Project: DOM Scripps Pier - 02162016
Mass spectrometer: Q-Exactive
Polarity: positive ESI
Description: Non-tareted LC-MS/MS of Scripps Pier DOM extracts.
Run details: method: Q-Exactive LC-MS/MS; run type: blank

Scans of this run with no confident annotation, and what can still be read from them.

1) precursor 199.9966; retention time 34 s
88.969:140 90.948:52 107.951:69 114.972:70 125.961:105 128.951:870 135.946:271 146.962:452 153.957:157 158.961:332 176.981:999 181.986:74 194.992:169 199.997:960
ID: Likely inorganic or metal-containing ion.

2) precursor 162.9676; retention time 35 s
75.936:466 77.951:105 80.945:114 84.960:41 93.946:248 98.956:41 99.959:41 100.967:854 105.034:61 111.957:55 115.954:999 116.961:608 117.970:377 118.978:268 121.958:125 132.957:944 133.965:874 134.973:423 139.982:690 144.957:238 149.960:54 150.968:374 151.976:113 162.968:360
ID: Likely inorganic or metal-containing ion.

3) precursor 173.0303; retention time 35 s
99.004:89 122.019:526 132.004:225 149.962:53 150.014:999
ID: Likely inorganic or metal-containing ion. This scan alone may not settle the call.

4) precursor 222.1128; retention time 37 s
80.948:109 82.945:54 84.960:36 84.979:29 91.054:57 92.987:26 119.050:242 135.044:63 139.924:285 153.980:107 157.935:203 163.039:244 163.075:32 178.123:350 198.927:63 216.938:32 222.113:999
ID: Likely formula C12H15NO3 ([M+H]+, ion C12H16NO3+).
Peak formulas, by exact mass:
- m/z 91.054 C7H7+
- m/z 119.050 C8H7O+
- m/z 135.044 C8H7O2+ (C4H9NO lost)
- m/z 163.039 C9H7O3+ (C3H9N lost)
- m/z 163.075 C10H11O2+ (C2H5NO lost)
- m/z 178.123 C11H16NO+ (CO2 lost)
- m/z 222.113 precursor

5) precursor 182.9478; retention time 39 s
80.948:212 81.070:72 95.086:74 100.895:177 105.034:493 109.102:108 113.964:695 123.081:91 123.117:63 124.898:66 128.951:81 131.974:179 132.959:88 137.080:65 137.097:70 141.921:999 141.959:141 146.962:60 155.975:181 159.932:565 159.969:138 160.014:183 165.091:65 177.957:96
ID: No formula scored well. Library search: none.

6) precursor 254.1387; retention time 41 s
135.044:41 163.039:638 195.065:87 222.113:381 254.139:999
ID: Best ion formula, uncertain: C13H20NO4+. This ion alone may not settle the call.

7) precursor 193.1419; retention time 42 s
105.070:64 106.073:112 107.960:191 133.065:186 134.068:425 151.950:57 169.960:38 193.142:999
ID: Ion formula C12H18NO+; adduct and structure open. The selected precursor is its M+1 isotope peak.

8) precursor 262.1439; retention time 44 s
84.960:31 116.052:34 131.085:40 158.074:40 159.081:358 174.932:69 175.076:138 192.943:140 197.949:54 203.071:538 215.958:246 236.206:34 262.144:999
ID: Best ion formula, uncertain: C15H20NO3+. This scan alone may not settle the call.
Peak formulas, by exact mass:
- m/z 131.085 C10H11+
- m/z 159.081 C11H11O+
- m/z 175.076 C11H11O2+ (C4H9NO lost)
- m/z 203.071 C12H11O3+ (C3H9N lost)
- m/z 262.144 precursor

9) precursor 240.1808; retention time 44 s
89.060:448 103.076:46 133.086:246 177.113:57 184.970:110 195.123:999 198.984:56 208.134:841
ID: Best ion formula, uncertain: C10H26NO5+.
Peak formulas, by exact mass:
- m/z 89.060 C4H9O2+
- m/z 103.076 C5H11O2+
- m/z 177.113 C8H17O4+ (C2H9NO lost)
- m/z 195.123 C8H19O5+ (C2H7N lost)

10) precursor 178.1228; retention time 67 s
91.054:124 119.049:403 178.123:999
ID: Ion formula C11H16NO+; adduct and structure open.
Candidates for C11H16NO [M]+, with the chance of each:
- trimethyl(phenacyl)azanium, C[N+](C)(C)CC(=O)c1ccccc1 28%
- (2-formylphenyl)methyl-trimethylazanium, C[N+](C)(C)Cc1ccccc1C=O 18%
- [(E)-2-(4-hydroxyphenyl)ethenyl]-trimethylazanium, C[N+](C)(C)C=Cc1ccc(O)cc1 13%
- trimethyl-(4-methylbenzoyl)azanium, Cc1ccc(C(=O)[N+](C)(C)C)cc1 5%
- none of these 36%
Peak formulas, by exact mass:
- m/z 91.054 C7H7+ (C4H9NO lost)
- m/z 119.049 C8H7O+ (C3H9N lost)
- m/z 178.123 precursor

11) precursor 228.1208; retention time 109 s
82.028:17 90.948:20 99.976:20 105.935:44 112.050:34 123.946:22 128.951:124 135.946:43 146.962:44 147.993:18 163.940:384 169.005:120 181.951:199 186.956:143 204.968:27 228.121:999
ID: Likely inorganic or metal-containing ion.

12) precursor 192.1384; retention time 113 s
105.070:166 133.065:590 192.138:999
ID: Ion formula C12H18NO+; adduct and structure open.
Candidates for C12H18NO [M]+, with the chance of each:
- trimethyl-[2-(4-methylphenyl)-2-oxoethyl]azanium, Cc1ccc(C(=O)C[N+](C)(C)C)cc1 32%
- none of these 68%
Peak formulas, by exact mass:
- m/z 105.070 C8H9+ (C4H9NO lost)
- m/z 133.065 C9H9O+ (C3H9N lost)
- m/z 192.138 precursor

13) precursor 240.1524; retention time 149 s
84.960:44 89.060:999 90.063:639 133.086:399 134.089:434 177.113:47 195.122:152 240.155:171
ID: Likely pentaethylene glycol, OCCOCCOCCOCCOCCO (C10H22O6, [M+H]+). Likely class: Organooxygen compounds. The selected precursor is its M+1 isotope peak.

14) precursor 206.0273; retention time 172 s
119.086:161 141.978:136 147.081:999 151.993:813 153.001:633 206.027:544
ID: Best ion formula, uncertain: C10H8NO2S+. This ion alone may not settle the call.
Peak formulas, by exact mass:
- m/z 151.993 C7H4O2S+•
- m/z 153.001 C7H5O2S+ (C3H3N lost)
- m/z 206.027 precursor

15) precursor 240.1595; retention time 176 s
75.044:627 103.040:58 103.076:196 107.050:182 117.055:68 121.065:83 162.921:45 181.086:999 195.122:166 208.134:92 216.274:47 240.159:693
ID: Best ion formula, uncertain: C13H22NO3+. This scan alone may not settle the call.
Peak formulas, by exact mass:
- m/z 75.044 C3H7O2+
- m/z 103.040 C4H7O3+
- m/z 103.076 C5H11O2+
- m/z 107.050 C7H7O+
- m/z 117.055 C5H9O3+
- m/z 121.065 C8H9O+
- m/z 181.086 C10H13O3+ (C3H9N lost)
- m/z 208.134 C12H18NO2+ (CH4O lost)
- m/z 240.159 precursor

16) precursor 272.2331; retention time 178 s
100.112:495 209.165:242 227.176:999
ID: Neutral losses: C2H7N to 227.176. Formula candidates: C14H30N3O2+ (77% of fragment height). If right, neutral C14H29N3O2, [M+H]+. Under C14H30N3O2+: fragment formulas: 227.176 C12H23N2O2+, 209.165 C12H21N2O+, 100.112 C6H14N+. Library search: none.

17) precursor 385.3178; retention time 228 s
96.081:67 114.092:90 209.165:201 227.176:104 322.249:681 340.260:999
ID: Neutral losses: C2H7N to 340.260. Formula candidates: C20H41N4O3+ (88% of fragment height). If right, neutral C20H40N4O3, [M+H]+. Under C20H41N4O3+: main product ions: 340.260 C18H34N3O3+, 322.249 C18H32N3O2+, 227.176 C12H23N2O2+, 209.165 C12H21N2O+, 114.092 C6H12NO+, 96.081 C6H10N+. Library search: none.

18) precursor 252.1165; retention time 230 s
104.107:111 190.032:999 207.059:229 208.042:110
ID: Neutral losses: C2H7N to 207.059. No formula scored well. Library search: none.

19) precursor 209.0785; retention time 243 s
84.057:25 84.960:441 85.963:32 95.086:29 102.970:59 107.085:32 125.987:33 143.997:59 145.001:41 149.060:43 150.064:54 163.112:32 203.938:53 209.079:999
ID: Ion formula C9H14NaO4+; adduct and structure open. This ion alone may not settle the call.
